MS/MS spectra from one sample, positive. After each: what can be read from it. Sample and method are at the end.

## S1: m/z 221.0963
73.0475,15.9 91.0583,21.6 105.0340,10.9(C7H5O+) 115.0546,24.1(C9H7+) 143.0493,31.6(C10H7O+ (loss of C6H6)) 178.0786,4.1 193.1015,17.2(C15H13+ (loss of CO)) 202.0787,5.4(C16H10+•) 203.0856,50.6(C16H11+ (loss of H2O)) 219.1578,3.2 221.0963,100.0(C16H13O+ (precursor))
-> Likely formula C16H12O ([M+H]+, ion C16H13O+). Eluted at 543 s.
Possible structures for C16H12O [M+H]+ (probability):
2,5-diphenylfuran, c1ccc(-c2ccc(-c3ccccc3)o2)cc1 0.46
other 0.54

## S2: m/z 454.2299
70.0657,80.2(C4H8N+) 86.0970,21.2(C5H12N+) 173.0921,100.0(C7H13N2O3+) 220.2312,4.9
-> Ion formula probably C20H32N5O7+. Eluted at 256 s.

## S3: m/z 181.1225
59.0497,2.2(C3H7O+) 69.0704,2.4(C5H9+) 79.0548,2.5(C6H7+) 81.0703,3.5(C6H9+) 92.9472,2.2 93.0703,7.4(C7H9+ (loss of C4H8O2)) 95.0858,9.3(C7H11+ (loss of C4H6O2)) 107.0860,17.4(C8H11+ (loss of C3H6O2)) 119.0862,2.8(C9H11+ (loss of C2H6O2)) 121.0649,2.1(C8H9O+ (loss of C3H8O)) 121.1011,9.9(C9H13+ (loss of C2H4O2)) 123.0805,2.9(C8H11O+ (loss of C3H6O)) 135.1169,30.2(C10H15+ (loss of CH2O2)) 137.1329,2.1(C10H17+ (loss of CO2)) 139.0754,6.0(C8H11O2+ (loss of C3H6)) 145.1013,7.1(C11H13+ (loss of 2 H2O)) 163.1117,23.2(C11H15O+ (loss of H2O)) 181.1224,100.0(C11H17O2+ (precursor))
-> Likely Dihydroactinidiolide, CC1(C)CCCC2(C)OC(=O)C=C12 (C11H16O2, [M+H]+). Class: Benzofurans. Eluted at 538 s.
Possible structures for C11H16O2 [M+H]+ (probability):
Dihydroactinidiolide, CC1(C)CCCC2(C)OC(=O)C=C12 0.83
other 0.17

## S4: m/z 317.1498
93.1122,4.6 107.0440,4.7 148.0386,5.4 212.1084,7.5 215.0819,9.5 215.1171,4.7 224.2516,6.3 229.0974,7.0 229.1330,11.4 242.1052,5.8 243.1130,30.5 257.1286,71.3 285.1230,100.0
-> Likely formula C17H20N2O4 ([M+H]+, ion C17H21N2O4+). Eluted at 482 s.

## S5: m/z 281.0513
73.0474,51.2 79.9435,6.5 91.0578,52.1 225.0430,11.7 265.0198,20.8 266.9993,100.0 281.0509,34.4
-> Reads as siloxane background ion. Eluted at 317 s.

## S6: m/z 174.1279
57.0705,4.3(C4H9+) 89.9644,3.0 90.9480,2.3 106.0652,2.4(C7H8N+ (loss of C5H8)) 118.0652,11.2(C8H8N+ (loss of C4H8)) 132.0809,24.1(C9H10N+ (loss of C3H6)) 145.0891,5.0(C10H11N+•) 158.0977,2.4(C11H12N+ (loss of CH4)) 159.1045,6.1(C11H13N+•) 169.0341,2.5 174.1278,100.0(C12H16N+ (precursor))
-> [M+H]+ of C12H15N; best candidate, uncertain: 2,2,4-Trimethyl-1,2-dihydroquinoline, CC1=CC(C)(C)Nc2ccccc21. Eluted at 446 s.
Possible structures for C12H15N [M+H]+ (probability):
2,2,4-Trimethyl-1,2-dihydroquinoline, CC1=CC(C)(C)Nc2ccccc21 0.57
3-tert-butyl-1H-indole, CC(C)(C)c1c[nH]c2ccccc12 0.06
2-tert-butyl-3H-indole, CC(C)(C)C1=Nc2ccccc2C1 0.04
other 0.33

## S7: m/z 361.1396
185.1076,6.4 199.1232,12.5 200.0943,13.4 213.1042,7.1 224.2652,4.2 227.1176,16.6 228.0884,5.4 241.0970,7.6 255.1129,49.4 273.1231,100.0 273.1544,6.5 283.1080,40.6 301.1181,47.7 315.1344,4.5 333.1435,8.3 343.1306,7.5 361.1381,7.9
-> Likely formula C18H20N2O6 ([M+H]+, ion C18H21N2O6+). Eluted at 387 s.

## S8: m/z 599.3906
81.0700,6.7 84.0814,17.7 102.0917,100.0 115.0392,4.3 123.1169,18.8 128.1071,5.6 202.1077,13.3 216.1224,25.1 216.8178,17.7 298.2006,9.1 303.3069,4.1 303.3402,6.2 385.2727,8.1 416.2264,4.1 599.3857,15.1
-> Small ions: 128.1071 C7H14NO+, 123.1169 C9H15+, 102.0917 C5H12NO+, 84.0814 C5H10N+, 81.0700 C6H9+. Possible markers: 84.0814 (lysine or pipecolate immonium). Eluted at 231 s.

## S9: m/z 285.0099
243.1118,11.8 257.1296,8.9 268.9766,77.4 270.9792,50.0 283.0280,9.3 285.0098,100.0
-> Reads as inorganic or metal-containing ion. Eluted at 362 s.

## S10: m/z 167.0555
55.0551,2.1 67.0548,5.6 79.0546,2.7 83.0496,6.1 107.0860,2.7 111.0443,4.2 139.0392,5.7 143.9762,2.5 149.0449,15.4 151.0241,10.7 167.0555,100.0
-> Precursor loses H2O to 149.0449. Small ions: 149.0449 C5H9O5+. Eluted at 322 s.

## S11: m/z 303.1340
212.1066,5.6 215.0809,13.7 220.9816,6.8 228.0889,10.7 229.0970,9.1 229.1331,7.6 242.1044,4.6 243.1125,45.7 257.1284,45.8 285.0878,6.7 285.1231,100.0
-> Likely formula C16H18N2O4 ([M+H]+, ion C16H19N2O4+). Eluted at 358 s.

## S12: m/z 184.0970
69.0342,4.3(C4H5O+) 84.9600,6.4 110.0604,100.0(C6H8NO+ (loss of C3H6O2)) 124.0758,44.4(C7H10NO+ (loss of C2H4O2)) 128.1437,6.1 141.9790,5.4 152.0705,32.5(C8H10NO2+ (loss of CH4O)) 184.0969,34.6(C9H14NO3+ (precursor))
-> Likely formula C9H13NO3 ([M+H]+, ion C9H14NO3+). Eluted at 243 s.

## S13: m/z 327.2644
67.0549,6.1(C5H7+) 83.0862,9.2(C6H11+) 97.1016,18.0(C7H13+) 100.1121,12.3(C6H14N+) 109.1019,6.8(C8H13+) 125.0963,29.0(C8H13O+) 127.1228,42.8(C7H15N2+) 135.0811,5.7(C9H11O+) 154.1231,5.9(C9H16NO+) 193.0762,6.2 203.1279,11.5 215.1782,5.4 224.2684,5.5 251.2012,29.9(C16H27O2+ (loss of C2H8N2O)) 251.2254,5.1 327.2639,100.0(C18H35N2O3+ (precursor))
-> Ion formula probably C18H35N2O3+. Eluted at 479 s.

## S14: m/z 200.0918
69.0704,25.3(C5H9+) 74.0971,16.9 100.0762,4.8(C5H10NO+) 112.0758,5.2(C6H10NO+ (loss of C3H4O3)) 140.0708,63.3(C7H10NO2+ (loss of C2H4O2)) 156.0108,4.5 168.0656,55.8(C8H10NO3+ (loss of CH4O)) 176.9328,11.1 194.9437,100.0
-> Ion formula probably C9H14NO4+. Eluted at 257 s.

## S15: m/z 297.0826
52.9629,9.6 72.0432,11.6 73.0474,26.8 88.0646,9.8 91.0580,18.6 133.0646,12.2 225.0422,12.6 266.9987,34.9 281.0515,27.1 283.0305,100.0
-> Probably not a sample metabolite as such: iron adduct ion, FeC10H25O4S+. Eluted at 370 s.

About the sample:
Species: Synechococcus elongatus PCC 6301
Mass spectrometer: Q Exactive HF
Extract: 80% methanol
Setting: shaking flask culture
Material: cell pellet
Title: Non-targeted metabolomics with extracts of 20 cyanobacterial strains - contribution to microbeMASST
